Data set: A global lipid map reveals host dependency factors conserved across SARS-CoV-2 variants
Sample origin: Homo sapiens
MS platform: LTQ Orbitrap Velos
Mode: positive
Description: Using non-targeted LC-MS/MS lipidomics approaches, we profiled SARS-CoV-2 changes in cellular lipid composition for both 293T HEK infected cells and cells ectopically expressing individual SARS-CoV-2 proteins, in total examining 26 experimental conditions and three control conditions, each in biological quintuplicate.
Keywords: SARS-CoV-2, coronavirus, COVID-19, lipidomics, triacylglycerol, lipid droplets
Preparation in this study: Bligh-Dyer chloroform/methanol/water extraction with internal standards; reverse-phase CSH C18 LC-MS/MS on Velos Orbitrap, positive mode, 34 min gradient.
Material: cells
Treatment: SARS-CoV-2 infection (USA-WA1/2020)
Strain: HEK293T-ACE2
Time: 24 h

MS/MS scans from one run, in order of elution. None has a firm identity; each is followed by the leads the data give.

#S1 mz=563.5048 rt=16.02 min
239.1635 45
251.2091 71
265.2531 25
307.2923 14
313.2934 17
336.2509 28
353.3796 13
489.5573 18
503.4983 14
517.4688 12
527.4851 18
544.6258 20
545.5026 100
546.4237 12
Mass differences fit 2 H2O to 527.4851. Assigned ions: 527.4851 C36H63O2+, 353.3796 C24H49O+, 265.2531 C18H33O+. Tentative composition C36H67O4+. Much of the strong signal is not assigned to this ion.

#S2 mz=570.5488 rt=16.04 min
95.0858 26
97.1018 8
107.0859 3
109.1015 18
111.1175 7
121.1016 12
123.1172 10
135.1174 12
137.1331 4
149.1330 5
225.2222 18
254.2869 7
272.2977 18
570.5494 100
By mass alone: 149.1330 C11H17+, 135.1174 C10H15+, 123.1172 C9H15+, 121.1016 C9H13+, 111.1175 C8H15+, 109.1015 C8H13+, 97.1018 C7H13+, 95.0858 C7H11+. Ranked ion formulas (unconfirmed): C35H72NO4+ (score 0.25, explains 81%). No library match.

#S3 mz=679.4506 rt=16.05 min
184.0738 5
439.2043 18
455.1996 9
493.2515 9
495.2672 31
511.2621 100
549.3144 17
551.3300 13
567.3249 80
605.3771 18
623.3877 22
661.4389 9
Mass differences fit C4H8 to 623.3877. Peaks explained: 623.3877 C38H56O5P+, 605.3771 C38H54O4P+, 567.3249 C34H48O5P+, 511.2621 C30H40O5P+, 495.2672 C30H40O4P+, 439.2043 C26H32O4P+. C42H64O5P+; most likely C42H63O5P as [M+H]+. No structure assigned. Confidence 0.88.
Structure candidates for C42H63O5P [M+H]+, most likely first: CC(C)(C)c1ccc(OP(=O)(Oc2ccc(C(C)(C)C)cc2C(C)(C)C)Oc2ccc(C(C)(C)CO)cc2C(C)(C)C)c(C(C)(C)C)c1 (in silico) 15% | CC(C)(C)c1ccc(OP(=O)(Oc2ccc(C(C)(C)C)cc2C(C)(C)C)Oc2ccc(C(C)(C)C)cc2C(C)(C)CO)c(C(C)(C)C)c1 (in silico) 3% | something else 82%

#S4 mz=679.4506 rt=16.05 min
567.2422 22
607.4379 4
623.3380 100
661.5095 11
Tentative composition C42H64O5P+. This scan alone may not settle the call. Much of the strong signal is not assigned to this ion.

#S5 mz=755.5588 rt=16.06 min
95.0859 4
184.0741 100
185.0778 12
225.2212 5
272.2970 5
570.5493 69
Ranked ion formulas (unconfirmed): C45H75N2O7+ (score 0.11, explains 88%). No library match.

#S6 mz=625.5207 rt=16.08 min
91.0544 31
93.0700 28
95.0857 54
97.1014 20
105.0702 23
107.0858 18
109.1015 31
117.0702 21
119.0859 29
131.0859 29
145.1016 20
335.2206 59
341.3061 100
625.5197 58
Main product ions: 341.3061 C21H41O3+, 95.0857 C7H11+, 91.0544 C7H7+. Tentative composition C41H69O4+.

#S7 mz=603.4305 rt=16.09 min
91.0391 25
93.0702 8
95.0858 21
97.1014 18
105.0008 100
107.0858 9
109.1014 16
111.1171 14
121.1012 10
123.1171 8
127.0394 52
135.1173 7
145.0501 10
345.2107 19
By mass alone: 145.0501 C6H9O4+, 127.0394 C6H7O3+, 121.1012 C9H13+, 111.1171 C8H15+, 109.1014 C8H13+, 97.1014 C7H13+, 95.0858 C7H11+, 91.0391 C3H7O3+. Ranked ion formulas (unconfirmed): C33H63O7S+ (score 0.13, explains 94%). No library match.

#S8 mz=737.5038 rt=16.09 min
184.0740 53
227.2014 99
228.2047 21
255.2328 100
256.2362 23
Ranked ion formulas (unconfirmed): C36H74NaO13+ (score 0.23, explains 72%). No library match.

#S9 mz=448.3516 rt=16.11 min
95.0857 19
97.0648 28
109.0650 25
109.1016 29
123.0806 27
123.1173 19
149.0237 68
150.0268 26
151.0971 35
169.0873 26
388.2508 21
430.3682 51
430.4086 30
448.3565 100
By mass alone: 151.0971 C6H15O4+, 123.1173 C9H15+, 123.0806 C8H11O+, 109.1016 C8H13+, 109.0650 C7H9O+, 95.0857 C7H11+. No confident formula. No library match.

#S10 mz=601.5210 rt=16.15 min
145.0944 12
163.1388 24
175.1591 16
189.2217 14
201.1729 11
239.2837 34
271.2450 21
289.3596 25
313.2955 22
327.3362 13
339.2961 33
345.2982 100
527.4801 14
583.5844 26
Tentative composition C39H69O4+. Much of the strong signal is not assigned to this ion.

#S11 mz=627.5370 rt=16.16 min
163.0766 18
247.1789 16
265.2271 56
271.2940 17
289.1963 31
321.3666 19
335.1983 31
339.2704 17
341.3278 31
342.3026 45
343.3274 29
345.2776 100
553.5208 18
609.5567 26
Assigned ions: 289.1963 C22H25+, 163.0766 C10H11O2+. Tentative composition C41H71O4+. Much of the strong signal is not assigned to this ion.

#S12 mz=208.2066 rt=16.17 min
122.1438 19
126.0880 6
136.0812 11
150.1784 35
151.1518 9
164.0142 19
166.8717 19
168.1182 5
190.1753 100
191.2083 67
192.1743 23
Tentative composition C14H26N+. Much of the strong signal is not assigned to this ion.

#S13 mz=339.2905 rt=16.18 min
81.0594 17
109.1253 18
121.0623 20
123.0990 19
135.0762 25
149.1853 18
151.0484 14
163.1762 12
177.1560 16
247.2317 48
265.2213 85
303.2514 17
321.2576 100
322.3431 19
Composition C21H39O3+; not identified further. This scan alone may not settle the call. Much of the strong signal is not assigned to this ion.

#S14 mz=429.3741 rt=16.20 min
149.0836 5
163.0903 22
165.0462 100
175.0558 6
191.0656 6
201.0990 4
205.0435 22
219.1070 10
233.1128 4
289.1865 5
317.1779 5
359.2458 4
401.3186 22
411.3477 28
Composition C29H49O2+; not identified further. This scan alone may not settle the call. Much of the strong signal is not assigned to this ion.

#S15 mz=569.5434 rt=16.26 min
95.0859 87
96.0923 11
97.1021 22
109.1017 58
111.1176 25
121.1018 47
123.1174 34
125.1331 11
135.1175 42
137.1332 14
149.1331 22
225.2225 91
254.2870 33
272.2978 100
By mass alone: 149.1331 C11H17+, 135.1175 C10H15+, 123.1174 C9H15+, 121.1018 C9H13+, 111.1176 C8H15+, 109.1017 C8H13+, 97.1021 C7H13+, 95.0859 C7H11+. No confident formula. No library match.
